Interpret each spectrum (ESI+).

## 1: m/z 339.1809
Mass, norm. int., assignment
81.0688, 15, 
93.0686, 17, 
119.0856, 14, C9H11+
131.0856, 15, C10H11+
133.1012, 13, C10H13+
139.0755, 24, C8H11O2+
145.1013, 13, C11H13+
157.1015, 11, C12H13+
169.1012, 11, C13H13+
173.0963, 15, C12H13O+
197.1327, 16, C15H17+
201.0912, 30, 
203.1066, 14, C13H15O2+
211.1487, 13, C16H19+
219.1018, 13, C13H15O3+
221.1332, 33, C17H17+
225.1279, 18, C16H17O+
239.1432, 54, C17H19O+
243.1381, 34, C16H19O2+
249.1275, 11, C18H17O+
257.1537, 39, C17H21O2+
261.1483, 21, C16H21O3+
267.1380, 46, C18H19O2+
275.1642, 22, C17H23O3+
285.1486, 100, C18H21O3+
303.1592, 75, C18H23O4+
321.1699, 37, C18H25O5+
339.1786, 16, precursor
Likely formula C18H26O6 ([M+H]+, ion C18H27O6+). tR 3.2 min.

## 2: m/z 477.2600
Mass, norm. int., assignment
60.0813, 17, C3H10N+
76.0219, 6, C2H6NS+
81.0701, 8, C6H9+
85.0286, 100, C4H5O2+
86.0320, 9, 
109.1013, 6, C8H13+
118.0322, 6, C4H8NOS+
122.0272, 32, C3H8NO2S+
123.1170, 6, C9H15+
130.0501, 18, C5H8NO3+
130.0864, 14, C6H12NO2+
133.1013, 4, C10H13+
135.1169, 6, C10H15+
144.1020, 10, C7H14NO2+
151.1120, 8, C10H15O+
153.1277, 5, C10H17O+
162.1128, 4, C7H16NO3+
164.0379, 12, C5H10NO3S+
169.1225, 5, C10H17O2+
247.1696, 7, C16H23O2+
249.1852, 6, C16H25O2+
253.1435, 10, C14H21O4+
254.1472, 8, 
255.1597, 11, C14H23O4+
265.1803, 5, C16H25O3+
330.1738, 7, C16H28NO4S+
372.1839, 5, C18H30NO5S+
477.2616, 45, precursor
Likely formula C22H40N2O7S ([M+H]+, ion C22H41N2O7S+). tR 3.2 min.

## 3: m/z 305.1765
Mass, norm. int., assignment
67.0553, 16, 
79.0545, 13, C6H7+
81.0701, 29, C6H9+
93.0700, 35, C7H9+
95.0856, 32, C7H11+
105.0700, 10, C8H9+
107.0857, 27, C8H11+
109.1013, 17, C8H13+
119.0856, 14, C9H11+
121.1013, 54, C9H13+
123.1169, 11, C9H15+
131.0856, 16, C10H11+
133.1013, 9, C10H13+
135.0806, 23, C9H11O+
135.1170, 18, C10H15+
145.1013, 14, C11H13+
149.0963, 24, C10H13O+
153.0912, 14, C9H13O2+
163.1483, 55, C12H19+
167.1070, 10, C10H15O2+
177.1640, 60, C13H21+
180.1021, 44, 
187.1484, 31, C14H19+
205.1590, 100, C14H21O+
223.1695, 75, C14H23O2+
269.1542, 15, C18H21O2+
287.1668, 33, 
305.1750, 19, precursor
Tentative composition C18H25O4+. This scan alone may not settle the call. tR 3.2 min.
Ranked candidates for C18H24O4 [M+H]+: Estetrol, CC12CCC3c4ccc(O)cc4CCC3C1C(O)C(O)C2O, p=0.16; none of these, p=0.84

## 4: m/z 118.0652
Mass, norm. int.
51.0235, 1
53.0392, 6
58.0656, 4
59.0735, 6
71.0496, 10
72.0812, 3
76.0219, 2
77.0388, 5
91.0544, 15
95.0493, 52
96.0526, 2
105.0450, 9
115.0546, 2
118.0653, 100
The ion is C8H8N+. tR 3.2 min.

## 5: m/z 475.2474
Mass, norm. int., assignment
60.0813, 18, C3H10N+
67.0546, 4, C5H7+
69.0703, 2, 
76.0218, 2, 
81.0701, 9, C6H9+
84.0810, 3, 
85.0286, 100, C4H5O2+
95.0492, 4, C6H7O+
109.1013, 5, C8H13+
118.0322, 3, 
122.0271, 22, C3H8NO2S+
123.1170, 10, C9H15+
130.0500, 2, 
130.0864, 17, C6H12NO2+
133.1013, 4, 
144.1021, 11, C7H14NO2+
146.0271, 3, 
148.0969, 3, 
151.1120, 16, C10H15O+
164.0378, 15, C5H10NO3S+
169.1225, 14, C10H17O2+
253.1435, 39, C14H21O4+
254.1467, 2, 
256.1544, 3, 
298.2009, 5, C16H28NO4+
314.2318, 3, 
346.2047, 2, 
475.2478, 73, precursor
Likely formula C22H38N2O7S ([M+H]+, ion C22H39N2O7S+). tR 3.2 min.
Ranked candidates for C22H38N2O7S [M+H]+: CCCCCC=CC(CC(=O)OC(CC(=O)[O-])C[N+](C)(C)C)SCC(NC(C)=O)C(=O)O (in silico), p=0.15; none of these, p=0.85

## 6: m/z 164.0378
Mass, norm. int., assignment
58.9956, 5, C2H3S+
67.0547, 3, 
76.0219, 46, C2H6NS+
79.0545, 5, 
81.0702, 3, 
86.9901, 5, C3H3OS+
91.0544, 5, 
93.0700, 5, 
95.0493, 2, 
95.0856, 2, 
105.0006, 15, C3H5O2S+
105.0335, 2, 
105.0700, 4, 
106.0370, 2, 
107.0491, 3, 
107.0856, 4, 
117.0699, 3, 
118.0322, 9, C4H8NOS+
119.0857, 7, 
121.1014, 3, 
122.0271, 100, C3H8NO2S+
131.0495, 3, 
135.0806, 3, 
137.0963, 4, 
147.0442, 4, 
147.0805, 2, 
Likely N-acetyl-l-cysteine, CC(=O)NC(CS)C(=O)O (C5H9NO3S, [M+H]+). Likely class: Carboxylic acids and derivatives. tR 3.2 min.
Ranked candidates for C5H9NO3S [M+H]+: N-acetyl-l-cysteine, CC(=O)NC(CS)C(=O)O, p=0.74; none of these, p=0.26

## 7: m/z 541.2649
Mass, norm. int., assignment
85.0286, 6, C4H5O2+
95.0856, 5, C7H11+
107.0857, 5, C8H11+
141.0183, 9, C6H5O4+
147.1171, 6, C11H15+
149.1327, 20, C11H17+
161.0963, 5, C11H13O+
175.1119, 6, C12H15O+
225.1641, 10, C17H21+
227.1436, 5, C16H19O+
229.1226, 4, C15H17O2+
243.1744, 11, C17H23O+
251.1794, 6, C19H23+
253.1948, 7, C19H25+
269.1899, 15, C19H25O+
271.2055, 11, C19H27O+
281.1899, 6, C20H25O+
283.2050, 6, C20H27O+
287.2002, 5, C19H27O2+
293.1897, 9, C21H25O+
299.2003, 14, C20H27O2+
311.2000, 29, C21H27O2+
317.2111, 8, C20H29O3+
329.2112, 87, C21H29O3+
330.2143, 6, 
347.2222, 100, C21H31O4+
348.2255, 8, 
365.2326, 11, C21H33O5+
[M+H]+ of C27H40O11; a weak lead is CC12CCC(OC3OC(C(=O)O)C(O)C(O)C3O)CC1CCC1C2C(=O)CC2(C)C1CCC2(O)C(=O)CO or something close to it. Likely class: Steroids and steroid derivatives. tR 3.2 min.
Ranked candidates for C27H40O11 [M+H]+: CC12CCC(OC3OC(C(=O)O)C(O)C(O)C3O)CC1CCC1C2C(=O)CC2(C)C1CCC2(O)C(=O)CO, p=0.33; CC12CCC(O)CC1CCC1C2C(=O)CC2(C)C1CCC2(O)C(=O)COC1OC(C(=O)O)C(O)C(O)C1O, p=0.23; none of these, p=0.44

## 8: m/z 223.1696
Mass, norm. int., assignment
67.0546, 43, C5H7+
71.0859, 34, C5H11+
79.0545, 28, C6H7+
81.0701, 50, C6H9+
85.1014, 23, C6H13+
93.0700, 67, C7H9+
95.0857, 60, C7H11+
99.0806, 31, C6H11O+
105.0701, 12, C8H9+
107.0857, 54, C8H11+
109.1013, 45, C8H13+
113.0962, 23, C7H13O+
121.0649, 51, C8H9O+
121.1013, 68, C9H13+
131.0856, 23, 
135.0806, 28, C9H11O+
135.1168, 14, C10H15+
139.1119, 24, C9H15O+
145.1012, 17, C11H13+
149.0235, 100, 
149.0963, 50, C10H13O+
163.0756, 18, 
163.1484, 51, C12H19+
177.1640, 14, C13H21+
181.0861, 82, 
187.1483, 31, C14H19+
205.1590, 45, C14H21O+
223.1696, 45, precursor
The ion is C14H23O2+. tR 3.2 min.

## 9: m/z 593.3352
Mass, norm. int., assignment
271.1440, 3, 
285.1595, 6, C17H21N2O2+
343.1658, 43, C19H23N2O4+
344.1732, 100, C19H24N2O4+•
345.1763, 10, 
468.2498, 11, C26H34N3O5+
469.2569, 7, C28H37O6+
593.3340, 25, precursor
Likely formula C33H44N4O6 ([M+H]+, ion C33H45N4O6+). Likely class: Tetrapyrroles and derivatives. tR 3.3 min.
Ranked candidates for C33H44N4O6 [M+H]+: CCC1=C(C)C(Cc2[nH]c(C=C3N=C(CC4NC(=O)C(C)C4CC)C(C)=C3CCC(=O)O)c(CCC(=O)O)c2C)NC1=O (in silico), p=0.16; none of these, p=0.84

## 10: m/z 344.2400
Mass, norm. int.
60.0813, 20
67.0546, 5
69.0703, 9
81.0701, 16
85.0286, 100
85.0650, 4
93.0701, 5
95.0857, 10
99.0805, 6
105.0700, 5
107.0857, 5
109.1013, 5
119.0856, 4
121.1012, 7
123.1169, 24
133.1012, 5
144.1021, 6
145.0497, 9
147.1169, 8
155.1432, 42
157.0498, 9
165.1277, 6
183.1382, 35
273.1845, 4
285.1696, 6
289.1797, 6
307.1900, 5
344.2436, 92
By mass alone: 147.1169 C11H15+, 123.1169 C9H15+, 121.1012 C9H13+, 109.1013 C8H13+, 107.0857 C8H11+, 95.0857 C7H11+, 93.0701 C7H9+, 85.0286 C4H5O2+, 81.0701 C6H9+, 69.0703 C5H9+, 67.0546 C5H7+, 60.0813 C3H10N+. Formula: undetermined. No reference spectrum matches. tR 3.3 min.

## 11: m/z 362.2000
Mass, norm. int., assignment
67.0547, 14, C5H7+
69.0703, 16, C5H9+
71.0495, 32, C4H7O+
79.0545, 17, C6H7+
81.0701, 61, C6H9+
85.0286, 43, C4H5O2+
93.0700, 28, C7H9+
95.0856, 52, C7H11+
99.0441, 87, C5H7O2+
99.0805, 23, C6H11O+
107.0855, 24, C8H11+
109.1013, 16, C8H13+
113.0961, 14, C7H13O+
117.0547, 36, C5H9O3+
119.0856, 18, C9H11+
121.0648, 21, C8H9O+
121.1013, 24, C9H13+
122.0271, 100, C3H8NO2S+
123.0805, 76, C8H11O+
133.1013, 16, C10H13+
135.0804, 14, C9H11O+
141.0911, 58, C8H13O2+
163.1120, 23, C11H15O+
163.1483, 16, C12H19+
194.0813, 19, C10H12NO3+
205.1588, 15, C14H21O+
223.1696, 36, C14H23O2+
327.1979, 14, 
Tentative composition C17H32NO5S+. tR 3.3 min.

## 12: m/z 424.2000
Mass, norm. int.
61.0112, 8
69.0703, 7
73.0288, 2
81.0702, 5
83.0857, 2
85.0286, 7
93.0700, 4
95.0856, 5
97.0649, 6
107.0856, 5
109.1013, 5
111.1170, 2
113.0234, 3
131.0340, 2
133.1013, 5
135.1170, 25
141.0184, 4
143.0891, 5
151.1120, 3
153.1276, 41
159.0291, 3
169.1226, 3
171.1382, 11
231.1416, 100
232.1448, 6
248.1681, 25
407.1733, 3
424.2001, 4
Neutral losses: C6H8O6 to 248.1681. Ranked ion formulas (unconfirmed): C18H34NO8S+ 0.63. The first would be C18H30O8S as [M+NH4]+. If C18H34NO8S+: fragment formulas: 248.1681 C12H26NO2S+, 231.1416 C12H23O2S+, 171.1382 C10H19O2+, 153.1276 C10H17O+, 143.0891 C8H15S+, 135.1170 C10H15+, 133.1013 C10H13+, 109.1013 C8H13+, 107.0856 C8H11+, 97.0649 C6H9O+, 95.0856 C7H11+, 93.0700 C7H9+, 85.0286 C4H5O2+, 81.0702 C6H9+, 69.0703 C5H9+, 61.0112 C2H5S+. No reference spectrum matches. tR 3.3 min.

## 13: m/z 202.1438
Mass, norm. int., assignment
114.1278, 100, C7H16N+
115.1312, 3, 
156.1385, 12, C9H18NO+
160.1334, 16, C8H18NO2+
Likely N-Acetylaminooctanoic acid, CCCCCCC(NC(C)=O)C(=O)O (C10H19NO3, [M+H]+). Likely class: Carboxylic acids and derivatives. tR 3.3 min.
Ranked candidates for C10H19NO3 [M+H]+: N-Acetylaminooctanoic acid, CCCCCCC(NC(C)=O)C(=O)O, p=0.73; none of these, p=0.27

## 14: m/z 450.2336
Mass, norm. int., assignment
67.0547, 12, C5H7+
69.0703, 9, C5H9+
71.0859, 13, C5H11+
79.0545, 12, C6H7+
81.0701, 12, C6H9+
83.0857, 9, C6H11+
85.0286, 9, C4H5O2+
93.0700, 23, C7H9+
95.0492, 10, C6H7O+
95.0856, 40, C7H11+
99.0441, 10, C5H7O2+
99.0805, 14, C6H11O+
105.0701, 12, C8H9+
111.0806, 52, C7H11O+
115.0391, 11, C5H7O3+
119.0857, 14, C9H11+
121.0649, 10, C8H9O+
123.0806, 48, C8H11O+
133.1013, 9, C10H13+
139.0755, 100, C8H11O2+
141.0183, 9, C6H5O4+
157.0863, 17, C8H13O3+
161.1327, 21, C12H17+
175.1483, 17, C13H19+
193.1589, 8, C13H21O+
203.1434, 20, C14H19O+
221.1540, 40, C14H21O2+
239.1644, 27, C14H23O3+
Likely formula C20H32O10 ([M+NH4]+, ion C20H36NO10+). tR 3.3 min.

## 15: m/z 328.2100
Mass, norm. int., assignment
55.0548, 5, C4H7+
60.0813, 13, C3H10N+
67.0546, 2, 
69.0703, 5, C5H9+
79.0545, 3, 
81.0701, 5, C6H9+
83.0858, 5, C6H11+
85.0286, 100, C4H5O2+
93.0700, 5, C7H9+
95.0856, 5, C7H11+
107.0856, 4, 
109.1013, 3, 
111.1169, 2, 
119.0856, 3, 
121.1013, 8, C9H13+
125.0962, 3, 
131.0856, 3, 
133.1013, 3, 
139.1119, 9, C9H15O+
144.1021, 5, C7H14NO2+
149.0963, 5, C10H13O+
167.1068, 7, C10H15O2+
177.0912, 5, C11H13O2+
185.1174, 3, 
269.1381, 7, C14H21O5+
273.1844, 4, 
291.1949, 3, 
328.2119, 61, precursor
Tentative composition C17H30NO5+. This scan alone may not settle the call. tR 3.3 min.

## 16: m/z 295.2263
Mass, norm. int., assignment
55.0548, 28, C4H7+
67.0546, 39, C5H7+
69.0703, 29, C5H9+
71.0859, 26, C5H11+
79.0545, 45, C6H7+
81.0701, 49, C6H9+
91.0544, 29, C7H7+
93.0700, 65, C7H9+
95.0857, 53, C7H11+
99.0806, 30, C6H11O+
105.0700, 37, C8H9+
107.0857, 44, C8H11+
109.1013, 37, C8H13+
119.0857, 38, C9H11+
121.1013, 59, C9H13+
129.0654, 29, 
131.0856, 36, C10H11+
133.1013, 42, C10H13+
135.1169, 31, C10H15+
147.1170, 27, C11H15+
149.0963, 61, C10H13O+
161.0963, 36, C11H13O+
163.0756, 30, 
231.1745, 30, C16H23O+
259.1691, 58, 
277.1797, 39, 
277.2158, 53, C18H29O2+
277.8632, 100, 
The ion is C18H31O3+. tR 3.3 min.

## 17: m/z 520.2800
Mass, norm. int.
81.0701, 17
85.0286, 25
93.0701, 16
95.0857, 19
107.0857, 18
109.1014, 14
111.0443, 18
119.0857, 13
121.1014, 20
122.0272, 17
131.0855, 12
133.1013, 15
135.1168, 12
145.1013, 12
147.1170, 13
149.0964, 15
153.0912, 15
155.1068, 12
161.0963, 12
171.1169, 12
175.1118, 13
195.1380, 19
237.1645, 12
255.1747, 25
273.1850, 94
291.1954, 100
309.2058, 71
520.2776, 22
By mass alone: 171.1169 C13H15+, 149.0964 C10H13O+, 147.1170 C11H15+, 145.1013 C11H13+, 135.1168 C10H15+, 133.1013 C10H13+, 131.0855 C10H11+, 121.1014 C9H13+, 119.0857 C9H11+, 109.1014 C8H13+, 107.0857 C8H11+, 95.0857 C7H11+, 93.0701 C7H9+, 85.0286 C4H5O2+, 81.0701 C6H9+. Formula: undetermined. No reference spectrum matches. tR 3.3 min.

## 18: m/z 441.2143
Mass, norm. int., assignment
67.0547, 8, C5H7+
69.0703, 8, C5H9+
81.0702, 13, C6H9+
85.0287, 11, C4H5O2+
91.0543, 8, C7H7+
93.0701, 10, C7H9+
95.0857, 13, C7H11+
105.0701, 10, C8H9+
107.0856, 12, C8H11+
109.1013, 14, C8H13+
123.0554, 22, 
131.0856, 9, C10H11+
145.1014, 18, C11H13+
149.0600, 11, C9H9O2+
159.1171, 12, C12H15+
185.1326, 11, C14H17+
187.1482, 8, C14H19+
191.1068, 10, C12H15O2+
201.1640, 14, C15H21+
213.1278, 8, C15H17O+
229.1227, 76, C15H17O2+
229.1566, 9, 
230.1261, 23, 
231.1385, 40, C15H19O2+
247.1695, 100, C16H23O2+
249.1487, 45, C15H21O3+
265.1414, 20, 
265.1797, 37, C16H25O3+
Likely formula C22H32O9 ([M+H]+, ion C22H33O9+). tR 3.3 min.

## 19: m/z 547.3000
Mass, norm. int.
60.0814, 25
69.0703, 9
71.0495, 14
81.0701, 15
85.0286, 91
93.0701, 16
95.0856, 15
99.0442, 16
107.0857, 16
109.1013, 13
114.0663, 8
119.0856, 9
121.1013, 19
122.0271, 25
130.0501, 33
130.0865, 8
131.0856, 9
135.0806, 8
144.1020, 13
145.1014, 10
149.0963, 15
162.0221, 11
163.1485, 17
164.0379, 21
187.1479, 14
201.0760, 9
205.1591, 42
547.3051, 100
By mass alone: 163.1485 C12H19+, 145.1014 C11H13+, 131.0856 C10H11+, 130.0501 C5H8NO3+, 121.1013 C9H13+, 119.0856 C9H11+, 109.1013 C8H13+, 107.0857 C8H11+, 95.0856 C7H11+, 93.0701 C7H9+, 85.0286 C4H5O2+, 81.0701 C6H9+, 71.0495 C4H7O+, 69.0703 C5H9+, 60.0814 C3H10N+. Ranked ion formulas (unconfirmed): C29H43N2O8+ 0.09. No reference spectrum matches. tR 3.4 min.

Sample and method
Species: Homo sapiens
Instrument: Q Exactive
Clinical group: healthy
Method: C18 positive ESI, Q Exactive
Material: urine
Extract: methanol
Study: Amerindians UrbanizationGradient
MassIVE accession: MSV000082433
